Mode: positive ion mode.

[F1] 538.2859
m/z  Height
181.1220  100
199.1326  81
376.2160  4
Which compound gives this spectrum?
Best ion formula, uncertain: C24H44NO12+. Another ion of the same compound would help confirm this. Elutes at 5.0 min.

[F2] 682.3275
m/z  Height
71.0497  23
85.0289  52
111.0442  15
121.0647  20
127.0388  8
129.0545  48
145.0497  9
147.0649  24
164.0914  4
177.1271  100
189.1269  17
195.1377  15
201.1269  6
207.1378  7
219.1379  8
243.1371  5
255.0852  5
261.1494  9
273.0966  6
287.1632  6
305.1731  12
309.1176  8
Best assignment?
Best ion formula, uncertain: C30H52NO16+. Elutes at 4.3 min.

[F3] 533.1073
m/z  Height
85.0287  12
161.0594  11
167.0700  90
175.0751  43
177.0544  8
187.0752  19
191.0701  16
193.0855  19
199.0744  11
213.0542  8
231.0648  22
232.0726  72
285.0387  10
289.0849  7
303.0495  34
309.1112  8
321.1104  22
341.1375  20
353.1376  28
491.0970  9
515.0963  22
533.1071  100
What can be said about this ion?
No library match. No confident formula. By mass alone: 85.0287 C4H5O2+. Elutes at 4.7 min.

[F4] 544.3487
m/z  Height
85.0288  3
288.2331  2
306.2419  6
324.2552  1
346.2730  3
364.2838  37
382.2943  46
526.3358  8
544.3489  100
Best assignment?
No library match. No confident formula. By mass alone: 85.0288 C4H5O2+. Elutes at 4.7 min.

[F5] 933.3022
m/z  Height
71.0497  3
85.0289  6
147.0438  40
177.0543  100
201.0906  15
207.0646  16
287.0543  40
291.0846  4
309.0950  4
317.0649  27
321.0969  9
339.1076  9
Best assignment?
Best ion formula, uncertain: C44H53O22+. Elutes at 4.7 min.

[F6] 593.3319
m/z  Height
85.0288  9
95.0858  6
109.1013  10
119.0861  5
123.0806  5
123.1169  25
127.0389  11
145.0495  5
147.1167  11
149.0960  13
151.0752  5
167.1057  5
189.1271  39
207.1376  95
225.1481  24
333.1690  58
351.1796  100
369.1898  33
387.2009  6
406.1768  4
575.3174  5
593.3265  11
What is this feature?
Best ion formula, uncertain: C32H49O10+. Elutes at 3.9 min.

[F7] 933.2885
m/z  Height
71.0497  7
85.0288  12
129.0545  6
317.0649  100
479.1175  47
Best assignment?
Composition C40H53O25+; not identified further. Elutes at 1.9 min.

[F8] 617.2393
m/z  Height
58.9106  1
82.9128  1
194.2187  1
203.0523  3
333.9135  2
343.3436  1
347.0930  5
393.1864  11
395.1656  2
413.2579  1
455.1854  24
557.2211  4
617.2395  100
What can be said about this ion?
Best ion formula, uncertain: C26H42NaO15+. Another ion of the same compound would help confirm this. Elutes at 4.3 min.

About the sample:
Organism or sample type: Tradescantia
MS platform: Orbitrap Fusion
Study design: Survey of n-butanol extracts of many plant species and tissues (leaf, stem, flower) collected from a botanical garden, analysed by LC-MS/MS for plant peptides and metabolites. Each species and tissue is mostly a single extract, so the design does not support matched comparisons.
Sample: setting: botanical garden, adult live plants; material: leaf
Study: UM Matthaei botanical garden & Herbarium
Tags: Plant peptides
Repository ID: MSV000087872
